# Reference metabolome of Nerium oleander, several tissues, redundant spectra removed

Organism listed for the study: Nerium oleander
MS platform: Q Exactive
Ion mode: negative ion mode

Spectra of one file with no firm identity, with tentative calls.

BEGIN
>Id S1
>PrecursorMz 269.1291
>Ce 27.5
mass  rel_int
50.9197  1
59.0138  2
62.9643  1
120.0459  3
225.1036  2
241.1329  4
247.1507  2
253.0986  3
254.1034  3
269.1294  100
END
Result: Best ion formula, uncertain: C16H17N2O2-.

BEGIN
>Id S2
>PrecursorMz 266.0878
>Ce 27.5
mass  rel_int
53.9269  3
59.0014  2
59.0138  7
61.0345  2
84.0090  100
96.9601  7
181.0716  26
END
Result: Best ion formula, uncertain: C9H16NO8-.
Peak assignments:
  59.0138 C2H3O2-
  84.0090 C3H2NO2-
  181.0716 C6H13O6- (loss of C3H3NO2)

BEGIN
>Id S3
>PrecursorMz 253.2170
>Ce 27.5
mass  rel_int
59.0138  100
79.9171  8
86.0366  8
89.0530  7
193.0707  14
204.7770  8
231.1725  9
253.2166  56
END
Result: Ion C16H29O2-, likely [M-H]- of C16H30O2; structure open.
Peak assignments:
  59.0138 C2H3O2-
  253.2166 C16H29O2- (precursor)
Structure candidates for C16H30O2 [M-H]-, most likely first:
  11Z-Tetradecenyl acetate, CCC=CCCCCCCCCCCOC(C)=O: 30%
  other: 70%

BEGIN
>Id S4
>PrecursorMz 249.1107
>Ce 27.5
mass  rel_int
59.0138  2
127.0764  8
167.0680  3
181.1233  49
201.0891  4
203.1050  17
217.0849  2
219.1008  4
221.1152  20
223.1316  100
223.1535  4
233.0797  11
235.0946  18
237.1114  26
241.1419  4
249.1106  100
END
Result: Mass differences fit CO to 221.1152, CH2O2 to 203.1050. Small ions: 127.0764 C7H11O2-. Formula: undetermined. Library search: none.

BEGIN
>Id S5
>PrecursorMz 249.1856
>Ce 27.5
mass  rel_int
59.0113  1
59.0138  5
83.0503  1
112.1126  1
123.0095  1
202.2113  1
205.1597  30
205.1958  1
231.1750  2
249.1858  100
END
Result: A weak lead: FA 16:3, C16H26O2, [M-H]-.
Peak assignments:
  59.0138 C2H3O2-
  205.1597 C14H21O- (loss of C2H4O)
  231.1750 C16H23O- (loss of H2O)
  249.1858 C16H25O2- (precursor)

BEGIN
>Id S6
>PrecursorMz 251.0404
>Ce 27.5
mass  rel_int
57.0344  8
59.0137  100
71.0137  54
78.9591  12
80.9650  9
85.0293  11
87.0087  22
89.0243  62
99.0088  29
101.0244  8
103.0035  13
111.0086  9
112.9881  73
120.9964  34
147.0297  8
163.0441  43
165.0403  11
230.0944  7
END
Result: Best ion formula, uncertain: C8H11O9-.
Peak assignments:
  57.0344 C3H5O-
  59.0137 C2H3O2-
  71.0137 C3H3O2-
  85.0293 C4H5O2-
  87.0087 C3H3O3-
  89.0243 C3H5O3-
  99.0088 C4H3O3-
  101.0244 C4H5O3-
  103.0035 C3H3O4-
  111.0086 C5H3O3-
  112.9881 C4HO4-
  147.0297 C5H7O5-
  165.0403 C5H9O6- (loss of C3H2O3)

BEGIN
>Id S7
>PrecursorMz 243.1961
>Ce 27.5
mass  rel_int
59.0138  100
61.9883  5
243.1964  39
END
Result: Tentatively hydroxytetradecanoate, CCCCCCCCCCCC(O)CC(=O)O or a related isomer (C14H28O3, [M-H]-).
Peak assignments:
  59.0138 C2H3O2-
  243.1964 C14H27O3- (precursor)
Structure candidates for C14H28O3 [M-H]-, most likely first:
  hydroxytetradecanoate, CCCCCCCCCCCC(O)CC(=O)O: 64%
  other: 36%

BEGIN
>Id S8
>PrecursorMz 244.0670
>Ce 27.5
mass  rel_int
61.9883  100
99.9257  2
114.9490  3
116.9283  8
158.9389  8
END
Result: Candidate ion formulas, none certain: C6H14NO9- (score 0.40, explains 53%). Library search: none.

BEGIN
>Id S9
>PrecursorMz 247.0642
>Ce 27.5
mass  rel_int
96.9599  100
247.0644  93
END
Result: Ion C10H15O5S-, likely [M-H]- of C10H16O5S; structure open.
Peak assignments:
  96.9599 HO4S-
  247.0644 C10H15O5S- (precursor)

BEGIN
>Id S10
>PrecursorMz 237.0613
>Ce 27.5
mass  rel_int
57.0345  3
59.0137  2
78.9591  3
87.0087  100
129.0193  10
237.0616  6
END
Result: Tentatively O=C(O)C(=O)CC(O)C(O)C(O)C(O)CO (C8H14O8, [M-H]-).
Peak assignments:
  87.0087 C3H3O3-
  129.0193 C5H5O4-
  237.0616 C8H13O8- (precursor)
Structure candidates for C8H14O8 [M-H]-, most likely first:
  O=C(O)C(=O)CC(O)C(O)C(O)C(O)CO: 52%
  3-Deoxy-manno-oct-2-ulosonic acid, O=C(O)C1(O)CC(O)C(O)C(C(O)CO)O1: 26%
  other: 22%

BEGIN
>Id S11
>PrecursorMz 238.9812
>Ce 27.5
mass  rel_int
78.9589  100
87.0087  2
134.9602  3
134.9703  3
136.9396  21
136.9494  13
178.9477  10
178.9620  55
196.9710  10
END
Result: Reads as inorganic or metal-containing ion.

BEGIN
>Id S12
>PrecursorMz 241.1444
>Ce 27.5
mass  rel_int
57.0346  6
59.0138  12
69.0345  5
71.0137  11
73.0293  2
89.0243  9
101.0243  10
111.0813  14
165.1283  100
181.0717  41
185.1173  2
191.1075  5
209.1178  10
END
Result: Mass differences fit CH4O to 209.1178. Small ions: 165.1283 C11H17O-, 111.0813 C7H11O-, 101.0243 C4H5O3-, 89.0243 C3H5O3-, 71.0137 C3H3O2-, 59.0138 C2H3O2-, 57.0346 C3H5O-. Formula: undetermined. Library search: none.

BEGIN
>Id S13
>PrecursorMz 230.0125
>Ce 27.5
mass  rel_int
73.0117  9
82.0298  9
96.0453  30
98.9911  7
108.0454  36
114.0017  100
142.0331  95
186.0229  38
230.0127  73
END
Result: Tentatively O=C(O)C1CSC2(C(=O)O)CCC(=O)N12 (C8H9NO5S, [M-H]-).
Peak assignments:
  73.0117 C3H5S-
  82.0298 C4H4NO-
  96.0453 C5H6NO-
  98.9911 C4H3OS-
  108.0454 C6H6NO-
  114.0017 C4H4NOS-
  142.0331 C6H8NOS- (loss of C2O4)
  186.0229 C7H8NO3S- (loss of CO2)
  230.0127 C8H8NO5S- (precursor)
Structure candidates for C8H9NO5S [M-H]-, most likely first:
  O=C(O)C1CSC2(C(=O)O)CCC(=O)N12: 54%
  other: 46%

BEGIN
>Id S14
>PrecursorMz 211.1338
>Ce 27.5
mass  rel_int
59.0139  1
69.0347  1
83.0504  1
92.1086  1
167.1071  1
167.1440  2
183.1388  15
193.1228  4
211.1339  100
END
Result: Likely the lipid FA 12:2;O (C12H20O3, [M-H]-).
Peak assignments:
  59.0139 C2H3O2-
  167.1071 C10H15O2- (loss of C2H4O)
  167.1440 C11H19O- (loss of CO2)
  183.1388 C11H19O2- (loss of CO)
  193.1228 C12H17O2- (loss of H2O)
  211.1339 C12H19O3- (precursor)

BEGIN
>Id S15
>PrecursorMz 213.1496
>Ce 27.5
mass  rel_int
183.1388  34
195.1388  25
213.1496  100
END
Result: Ion C12H21O3-, likely [M-H]- of C12H22O3; structure open.
Peak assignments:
  183.1388 C11H19O2- (loss of CH2O)
  195.1388 C12H19O2- (loss of H2O)
  213.1496 C12H21O3- (precursor)
